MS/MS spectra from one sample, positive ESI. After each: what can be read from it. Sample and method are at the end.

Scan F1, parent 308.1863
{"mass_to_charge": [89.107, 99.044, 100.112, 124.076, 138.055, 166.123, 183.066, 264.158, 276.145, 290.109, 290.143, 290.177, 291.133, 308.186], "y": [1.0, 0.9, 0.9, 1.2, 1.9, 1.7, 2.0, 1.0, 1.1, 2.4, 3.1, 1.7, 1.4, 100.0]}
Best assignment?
Low-mass fragments fit 166.123 C10H16NO+, 138.055 C7H8NO2+, 100.112 C6H14N+, 99.044 C5H7O2+, 89.107 C4H13N2+. Elutes at 88 s.

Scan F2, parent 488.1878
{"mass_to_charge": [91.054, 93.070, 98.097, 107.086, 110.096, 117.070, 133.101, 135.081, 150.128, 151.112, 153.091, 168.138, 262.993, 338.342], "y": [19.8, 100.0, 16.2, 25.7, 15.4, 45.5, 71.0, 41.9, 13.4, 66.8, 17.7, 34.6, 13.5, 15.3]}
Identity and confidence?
Formula candidates: C20H30N3O11+, score 0.62. Assuming C20H30N3O11+: main product ions: 168.138 C10H18NO+, 153.091 C9H13O2+, 151.112 C10H15O+, 150.128 C10H16N+, 135.081 C9H11O+, 133.101 C10H13+, 117.070 C9H9+, 110.096 C7H12N+, 107.086 C8H11+, 98.097 C6H12N+, 93.070 C7H9+, 91.054 C7H7+. Elutes at 660 s.

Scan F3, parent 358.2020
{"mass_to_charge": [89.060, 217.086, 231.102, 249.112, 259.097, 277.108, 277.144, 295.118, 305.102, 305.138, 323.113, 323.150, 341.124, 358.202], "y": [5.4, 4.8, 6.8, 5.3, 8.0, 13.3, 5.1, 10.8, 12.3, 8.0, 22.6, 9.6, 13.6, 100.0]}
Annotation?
Low-mass fragments fit 89.060 C4H9O2+. Possible markers: 89.060 (polyethylene glycol unit). Elutes at 237 s.

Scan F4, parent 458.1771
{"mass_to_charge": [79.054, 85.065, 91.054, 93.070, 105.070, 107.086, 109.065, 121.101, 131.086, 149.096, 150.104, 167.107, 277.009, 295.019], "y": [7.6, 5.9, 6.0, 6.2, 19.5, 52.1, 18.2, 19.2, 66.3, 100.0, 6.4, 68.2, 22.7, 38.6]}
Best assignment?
Low-mass fragments fit 167.107 C10H15O2+, 149.096 C10H13O+, 131.086 C10H11+, 121.101 C9H13+, 109.065 C7H9O+, 107.086 C8H11+, 105.070 C8H9+, 93.070 C7H9+, 91.054 C7H7+, 85.065 C5H9O+, 79.054 C6H7+. Formula candidates: C28H25FNO4+, score 0.13. Elutes at 660 s.

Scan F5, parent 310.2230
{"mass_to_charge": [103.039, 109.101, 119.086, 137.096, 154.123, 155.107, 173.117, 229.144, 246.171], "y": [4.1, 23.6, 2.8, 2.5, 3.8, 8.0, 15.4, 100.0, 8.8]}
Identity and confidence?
Formula candidates: C14H32NO6+, score 0.87. The first would be C14H28O6 as [M+NH4]+. Assuming C14H32NO6+: assigned ions: 246.171 C12H24NO4+, 229.144 C12H21O4+, 155.107 C9H15O2+, 109.101 C8H13+, 103.039 C4H7O3+. Elutes at 400 s.

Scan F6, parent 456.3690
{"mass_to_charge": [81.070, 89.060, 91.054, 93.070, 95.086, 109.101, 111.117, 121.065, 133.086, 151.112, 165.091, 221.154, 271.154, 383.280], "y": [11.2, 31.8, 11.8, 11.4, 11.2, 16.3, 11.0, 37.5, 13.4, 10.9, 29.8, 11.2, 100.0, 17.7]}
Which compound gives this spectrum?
Tentative composition C26H50NO5+. This scan alone may not settle the call. Estimated probability 0.74. Elutes at 669 s.
Peak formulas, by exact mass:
  m/z 81.070 C6H9+
  m/z 91.054 C7H7+
  m/z 93.070 C7H9+
  m/z 95.086 C7H11+
  m/z 109.101 C8H13+
  m/z 111.117 C8H15+
  m/z 121.065 C8H9O+
  m/z 151.112 C10H15O+
  m/z 165.091 C10H13O2+
  m/z 221.154 C14H21O2+
  m/z 271.154 C14H23O5+
  m/z 383.280 C22H39O5+ (loss of C4H11N)

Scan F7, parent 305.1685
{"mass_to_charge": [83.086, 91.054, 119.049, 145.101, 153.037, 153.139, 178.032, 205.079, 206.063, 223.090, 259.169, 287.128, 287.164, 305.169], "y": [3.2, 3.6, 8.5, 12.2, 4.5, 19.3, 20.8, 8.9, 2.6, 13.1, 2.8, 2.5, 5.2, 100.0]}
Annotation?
Low-mass fragments fit 153.139 C9H17N2+, 145.101 C11H13+, 91.054 C7H7+, 83.086 C6H11+. Possible markers: 91.054 (benzyl or tropylium). Formula candidates: C17H25N2OS+, score 0.25. Elutes at 431 s.

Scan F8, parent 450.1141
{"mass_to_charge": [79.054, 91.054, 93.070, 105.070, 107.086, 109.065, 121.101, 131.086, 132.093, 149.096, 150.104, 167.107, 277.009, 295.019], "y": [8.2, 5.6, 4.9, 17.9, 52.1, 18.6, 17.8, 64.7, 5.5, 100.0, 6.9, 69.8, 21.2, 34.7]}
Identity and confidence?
Low-mass fragments fit 167.107 C10H15O2+, 149.096 C10H13O+, 131.086 C10H11+, 121.101 C9H13+, 109.065 C7H9O+, 107.086 C8H11+, 105.070 C8H9+, 91.054 C7H7+, 79.054 C6H7+. Formula candidates: C28H17FNO4+, score 0.16; C22H25ClNO5S+, score 0.11. Elutes at 629 s.

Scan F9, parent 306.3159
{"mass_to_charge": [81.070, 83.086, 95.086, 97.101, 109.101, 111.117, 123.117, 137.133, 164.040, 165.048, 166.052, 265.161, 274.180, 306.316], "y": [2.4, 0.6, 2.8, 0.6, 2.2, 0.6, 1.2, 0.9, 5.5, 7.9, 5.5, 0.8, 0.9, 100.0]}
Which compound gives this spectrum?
Low-mass fragments fit 137.133 C10H17+, 123.117 C9H15+, 111.117 C8H15+, 109.101 C8H13+, 97.101 C7H13+, 95.086 C7H11+, 83.086 C6H11+, 81.070 C6H9+. Elutes at 585 s.

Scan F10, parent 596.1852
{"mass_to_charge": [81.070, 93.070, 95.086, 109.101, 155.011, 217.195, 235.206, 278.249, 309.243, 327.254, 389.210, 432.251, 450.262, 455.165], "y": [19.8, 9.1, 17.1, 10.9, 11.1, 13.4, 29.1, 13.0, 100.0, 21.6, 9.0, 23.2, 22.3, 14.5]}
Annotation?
Losses from the precursor: C2H8NO4P to 455.165. Low-mass fragments fit 109.101 C8H13+, 95.086 C7H11+, 93.070 C7H9+, 81.070 C6H9+. Elutes at 549 s.

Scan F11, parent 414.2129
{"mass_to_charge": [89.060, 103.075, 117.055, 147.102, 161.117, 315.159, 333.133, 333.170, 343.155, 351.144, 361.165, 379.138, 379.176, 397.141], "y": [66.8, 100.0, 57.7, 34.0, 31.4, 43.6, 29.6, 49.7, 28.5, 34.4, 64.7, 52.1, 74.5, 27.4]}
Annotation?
Tentative composition C20H32NO8+. Estimated probability 0.76. Elutes at 346 s.
Peak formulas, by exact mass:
  m/z 89.060 C4H9O2+
  m/z 103.075 C5H11O2+
  m/z 117.055 C5H9O3+
  m/z 147.102 C7H15O3+
  m/z 161.117 C8H17O3+
  m/z 315.159 C19H23O4+ (loss of CH9NO4)
  m/z 333.133 C18H21O6+ (loss of C2H11NO2)
  m/z 333.170 C19H25O5+ (loss of CH7NO3)
  m/z 343.155 C20H23O5+ (loss of H9NO3)
  m/z 351.144 C18H23O7+ (loss of C2H9NO)
  m/z 361.165 C20H25O6+ (loss of 2 H2O + NH3)
  m/z 379.176 C20H27O7+ (loss of H2O + NH3)

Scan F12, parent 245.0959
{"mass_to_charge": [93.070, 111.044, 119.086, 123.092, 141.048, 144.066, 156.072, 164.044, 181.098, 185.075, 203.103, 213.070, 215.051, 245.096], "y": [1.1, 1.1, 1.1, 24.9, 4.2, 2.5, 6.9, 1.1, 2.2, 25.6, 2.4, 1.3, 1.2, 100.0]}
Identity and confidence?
Tentative composition C10H17N2O3S+. Estimated probability 0.61. Elutes at 96 s.
Peak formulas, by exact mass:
  m/z 93.070 C7H9+
  m/z 111.044 C6H7O2+
  m/z 119.086 C9H11+
  m/z 123.092 C7H11N2+
  m/z 141.048 C6H9N2S+
  m/z 144.066 C6H10NO3+
  m/z 181.098 C9H13N2O2+ (loss of CH4OS)
  m/z 185.075 C8H13N2OS+ (loss of C2H4O2)
  m/z 213.070 C9H13N2O2S+ (loss of CH4O)
  m/z 245.096 precursor

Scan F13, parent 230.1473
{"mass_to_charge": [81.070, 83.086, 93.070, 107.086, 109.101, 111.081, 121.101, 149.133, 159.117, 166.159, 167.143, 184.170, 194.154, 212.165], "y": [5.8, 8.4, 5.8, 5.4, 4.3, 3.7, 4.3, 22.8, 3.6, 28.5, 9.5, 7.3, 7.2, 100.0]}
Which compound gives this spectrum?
The ion is C12H21O4+. What was isolated is the M+1 isotope of that ion. Elutes at 400 s.

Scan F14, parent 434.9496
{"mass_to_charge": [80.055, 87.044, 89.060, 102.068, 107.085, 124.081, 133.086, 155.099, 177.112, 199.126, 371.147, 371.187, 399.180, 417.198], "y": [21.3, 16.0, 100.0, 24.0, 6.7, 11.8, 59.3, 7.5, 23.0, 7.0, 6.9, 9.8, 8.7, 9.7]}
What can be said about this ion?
Low-mass fragments fit 133.086 C6H13O3+, 107.085 C8H11+, 89.060 C4H9O2+, 87.044 C4H7O2+. Possible markers: 133.086 (polyethylene glycol unit), 89.060 (polyethylene glycol unit). Elutes at 359 s.

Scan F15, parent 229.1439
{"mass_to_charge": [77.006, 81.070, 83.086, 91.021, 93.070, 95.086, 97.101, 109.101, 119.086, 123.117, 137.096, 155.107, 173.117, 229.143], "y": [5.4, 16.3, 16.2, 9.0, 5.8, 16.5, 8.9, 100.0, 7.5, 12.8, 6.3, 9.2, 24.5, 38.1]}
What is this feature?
Likely formula C12H20O4 ([M+H]+, ion C12H21O4+). Estimated probability 0.89. Elutes at 518 s.
Peak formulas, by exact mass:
  m/z 81.070 C6H9+
  m/z 83.086 C6H11+
  m/z 93.070 C7H9+
  m/z 95.086 C7H11+
  m/z 97.101 C7H13+
  m/z 109.101 C8H13+
  m/z 119.086 C9H11+
  m/z 123.117 C9H15+
  m/z 137.096 C9H13O+ (loss of C3H8O3)
  m/z 155.107 C9H15O2+ (loss of C3H6O2)
  m/z 173.117 C9H17O3+ (loss of C3H4O)
  m/z 229.143 precursor

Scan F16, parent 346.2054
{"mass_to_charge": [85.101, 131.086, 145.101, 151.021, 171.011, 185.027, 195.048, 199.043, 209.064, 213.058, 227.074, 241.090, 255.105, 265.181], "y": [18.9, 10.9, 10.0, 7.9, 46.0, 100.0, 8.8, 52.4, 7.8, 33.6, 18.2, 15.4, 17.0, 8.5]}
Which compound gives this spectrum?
Tentative composition C17H32NO4S+. Estimated probability 0.75. Elutes at 464 s.
Peak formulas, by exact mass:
  m/z 85.101 C6H13+
  m/z 131.086 C10H11+
  m/z 145.101 C11H13+
  m/z 151.021 C8H7OS+
  m/z 171.011 C7H7O3S+
  m/z 185.027 C8H9O3S+
  m/z 265.181 C16H25O3+ (loss of CH7NOS)

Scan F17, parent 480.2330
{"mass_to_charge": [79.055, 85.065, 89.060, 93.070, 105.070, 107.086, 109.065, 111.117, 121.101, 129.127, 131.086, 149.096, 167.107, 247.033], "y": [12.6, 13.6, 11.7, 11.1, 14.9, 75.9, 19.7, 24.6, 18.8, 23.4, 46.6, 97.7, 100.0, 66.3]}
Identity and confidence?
Low-mass fragments fit 167.107 C10H15O2+, 149.096 C10H13O+, 131.086 C10H11+, 129.127 C8H17O+, 121.101 C9H13+, 111.117 C8H15+, 109.065 C7H9O+, 107.086 C8H11+, 105.070 C8H9+, 93.070 C7H9+, 89.060 C4H9O2+, 85.065 C5H9O+, 79.055 C6H7+. Elutes at 671 s.

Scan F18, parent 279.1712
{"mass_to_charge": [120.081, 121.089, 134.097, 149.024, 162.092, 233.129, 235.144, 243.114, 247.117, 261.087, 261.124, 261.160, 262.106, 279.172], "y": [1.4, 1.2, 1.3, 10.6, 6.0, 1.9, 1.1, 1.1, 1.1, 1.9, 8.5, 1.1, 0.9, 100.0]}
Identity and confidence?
Losses from the precursor: H2O to 261.160, C2H6O to 233.129. Low-mass fragments fit 134.097 C9H12N+, 120.081 C8H10N+. Elutes at 119 s.

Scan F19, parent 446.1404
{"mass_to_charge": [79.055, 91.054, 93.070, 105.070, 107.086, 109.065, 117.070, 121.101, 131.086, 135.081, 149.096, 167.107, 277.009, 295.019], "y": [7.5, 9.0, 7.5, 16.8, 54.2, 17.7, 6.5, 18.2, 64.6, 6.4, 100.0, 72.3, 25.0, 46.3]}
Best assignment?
Low-mass fragments fit 167.107 C10H15O2+, 149.096 C10H13O+, 135.081 C9H11O+, 131.086 C10H11+, 121.101 C9H13+, 117.070 C9H9+, 109.065 C7H9O+, 107.086 C8H11+, 105.070 C8H9+, 93.070 C7H9+, 91.054 C7H7+, 79.055 C6H7+. Elutes at 579 s.

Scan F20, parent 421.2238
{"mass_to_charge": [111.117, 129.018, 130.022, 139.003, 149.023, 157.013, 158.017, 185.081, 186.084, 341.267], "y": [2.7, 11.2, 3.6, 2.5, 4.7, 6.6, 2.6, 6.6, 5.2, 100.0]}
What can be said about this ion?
Tentatively 2-[2-(2-dodecoxyethoxy)ethoxy]ethyl hydrogen sulfate, CCCCCCCCCCCCOCCOCCOCCOS(=O)(=O)O or a related isomer (C18H38O7S, [M+Na]+). Class: Organic sulfuric acids and derivatives. This ion alone may not settle the call. Estimated probability 0.65. Elutes at 648 s.
Peak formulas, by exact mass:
  m/z 129.018 C5H5O4+
  m/z 185.081 C9H13O4+
  m/z 341.267 C18H38NaO4+ (loss of SO3)

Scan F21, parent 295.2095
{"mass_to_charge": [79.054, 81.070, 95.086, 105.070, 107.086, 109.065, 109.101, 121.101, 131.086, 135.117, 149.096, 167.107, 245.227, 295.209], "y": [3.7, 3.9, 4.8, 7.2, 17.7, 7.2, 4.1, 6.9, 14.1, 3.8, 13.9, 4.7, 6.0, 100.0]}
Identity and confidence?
Low-mass fragments fit 149.096 C10H13O+, 135.117 C10H15+, 121.101 C9H13+, 109.101 C8H13+, 109.065 C7H9O+, 107.086 C8H11+, 105.070 C8H9+, 95.086 C7H11+, 81.070 C6H9+, 79.054 C6H7+. Formula candidates: C18H31OS+, score 0.38. Elutes at 632 s.

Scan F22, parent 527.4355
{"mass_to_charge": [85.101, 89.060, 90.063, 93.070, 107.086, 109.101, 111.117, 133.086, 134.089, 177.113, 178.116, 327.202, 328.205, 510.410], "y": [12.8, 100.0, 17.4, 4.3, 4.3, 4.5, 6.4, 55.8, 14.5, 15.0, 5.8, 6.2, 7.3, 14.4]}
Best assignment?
Likely formula C27H56O8 ([M+NH4]+, ion C27H60NO8+). Class: Organooxygen compounds. What was isolated is the M+1 isotope of that ion. Estimated probability 0.90. Elutes at 668 s.

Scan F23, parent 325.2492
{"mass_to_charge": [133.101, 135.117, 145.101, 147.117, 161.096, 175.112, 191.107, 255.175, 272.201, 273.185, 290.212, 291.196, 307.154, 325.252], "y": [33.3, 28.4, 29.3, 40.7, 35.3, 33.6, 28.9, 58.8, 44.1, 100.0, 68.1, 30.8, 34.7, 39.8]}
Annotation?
Tentative composition C18H33N2O3+. The call may need more than this one scan. Estimated probability 0.66. Elutes at 419 s.
Peak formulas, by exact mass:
  m/z 133.101 C10H13+
  m/z 135.117 C10H15+
  m/z 145.101 C11H13+
  m/z 147.117 C11H15+
  m/z 161.096 C11H13O+
  m/z 175.112 C12H15O+
  m/z 272.201 C18H26NO+ (loss of 2 H2O + NH3)
  m/z 290.212 C18H28NO2+ (loss of H2O + NH3)
  m/z 325.252 precursor

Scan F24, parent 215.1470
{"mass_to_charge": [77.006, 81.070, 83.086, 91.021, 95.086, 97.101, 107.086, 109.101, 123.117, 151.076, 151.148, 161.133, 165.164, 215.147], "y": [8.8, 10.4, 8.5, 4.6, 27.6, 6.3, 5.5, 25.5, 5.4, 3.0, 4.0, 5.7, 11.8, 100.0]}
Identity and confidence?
Likely formula C12H22OS ([M+H]+, ion C12H23OS+). Estimated probability 0.89. Elutes at 504 s.
Peak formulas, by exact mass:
  m/z 77.006 C2H5OS+
  m/z 81.070 C6H9+
  m/z 83.086 C6H11+
  m/z 91.021 C3H7OS+
  m/z 95.086 C7H11+
  m/z 97.101 C7H13+
  m/z 107.086 C8H11+
  m/z 109.101 C8H13+
  m/z 123.117 C9H15+ (loss of C3H8OS)
  m/z 151.148 C11H19+ (loss of CH4OS)
  m/z 161.133 C12H17+ (loss of H6OS)
  m/z 165.164 C12H21+ (loss of H2OS)
  m/z 215.147 precursor

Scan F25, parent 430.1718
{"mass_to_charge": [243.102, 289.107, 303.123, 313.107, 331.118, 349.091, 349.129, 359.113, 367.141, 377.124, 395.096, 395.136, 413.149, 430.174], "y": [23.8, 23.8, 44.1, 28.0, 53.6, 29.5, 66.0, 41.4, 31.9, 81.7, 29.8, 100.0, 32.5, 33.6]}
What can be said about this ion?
Likely formula C19H24O10 ([M+NH4]+, ion C19H28NO10+). Estimated probability 0.96. Elutes at 212 s.
Peak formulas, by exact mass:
  m/z 289.107 C16H17O5+
  m/z 303.123 C17H19O5+
  m/z 313.107 C18H17O5+
  m/z 331.118 C18H19O6+ (loss of CH9NO4)
  m/z 349.091 C17H17O8+ (loss of C2H11NO2)
  m/z 349.129 C18H21O7+ (loss of CH7NO3)
  m/z 359.113 C19H19O7+ (loss of H9NO3)
  m/z 377.124 C19H21O8+ (loss of 2 H2O + NH3)
  m/z 430.174 precursor

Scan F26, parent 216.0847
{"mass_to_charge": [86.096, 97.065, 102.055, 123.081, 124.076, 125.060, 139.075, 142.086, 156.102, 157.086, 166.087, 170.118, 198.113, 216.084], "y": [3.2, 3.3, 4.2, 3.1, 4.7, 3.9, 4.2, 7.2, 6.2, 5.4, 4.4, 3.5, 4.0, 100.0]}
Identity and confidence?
[M+Na]+ of C7H15NO5; best candidate, uncertain: 2-[2-(2-hydroxyethoxy)ethoxy]ethyl carbamate, NC(=O)OCCOCCOCCO. Class: Carboxylic acids and derivatives. This ion alone may not settle the call. Estimated probability 0.53. Elutes at 84 s.
Peak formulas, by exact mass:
  m/z 86.096 C5H12N+
  m/z 97.065 C6H9O+
  m/z 102.055 C4H8NO2+
  m/z 124.076 C7H10NO+ (loss of H5NaO4)
  m/z 125.060 C7H9O2+ (loss of H6NNaO3)
  m/z 142.086 C7H12NO2+ (loss of H3NaO3)
  m/z 216.084 precursor

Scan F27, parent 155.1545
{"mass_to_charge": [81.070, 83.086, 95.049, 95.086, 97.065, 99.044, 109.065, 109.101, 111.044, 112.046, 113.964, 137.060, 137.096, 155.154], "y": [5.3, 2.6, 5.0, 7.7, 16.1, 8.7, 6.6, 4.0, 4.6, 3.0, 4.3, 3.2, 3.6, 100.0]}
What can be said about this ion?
Low-mass fragments fit 109.101 C8H13+, 95.086 C7H11+, 83.086 C6H11+, 81.070 C6H9+. Elutes at 179 s.

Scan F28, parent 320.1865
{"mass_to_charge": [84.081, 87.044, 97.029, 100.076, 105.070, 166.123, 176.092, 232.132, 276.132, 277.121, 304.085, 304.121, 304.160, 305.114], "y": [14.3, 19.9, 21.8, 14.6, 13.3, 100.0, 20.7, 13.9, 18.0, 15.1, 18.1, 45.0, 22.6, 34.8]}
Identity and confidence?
Tentative composition C18H26NO4+. Estimated probability 0.60. Elutes at 95 s.
Peak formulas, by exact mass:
  m/z 84.081 C5H10N+
  m/z 87.044 C4H7O2+
  m/z 97.029 C5H5O2+
  m/z 100.076 C5H10NO+
  m/z 105.070 C8H9+
  m/z 166.123 C10H16NO+
  m/z 176.092 C7H14NO4+

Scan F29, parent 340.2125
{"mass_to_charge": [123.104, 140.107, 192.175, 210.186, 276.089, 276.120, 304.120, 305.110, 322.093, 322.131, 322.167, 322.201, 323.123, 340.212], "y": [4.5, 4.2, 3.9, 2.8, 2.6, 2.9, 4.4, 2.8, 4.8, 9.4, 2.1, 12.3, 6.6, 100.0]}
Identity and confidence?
Tentative composition C18H30NO5+. Elutes at 164 s.

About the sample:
Source given for the study: environmental samples
Instrument: Q Exactive
Preparation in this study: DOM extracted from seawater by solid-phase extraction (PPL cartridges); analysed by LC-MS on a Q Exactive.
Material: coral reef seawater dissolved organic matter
Setting: coral reef
Extract: solid-phase extraction (PPL)
Method: Q Exactive LC-MS
Data set: DOM - Curacao Coral Reef
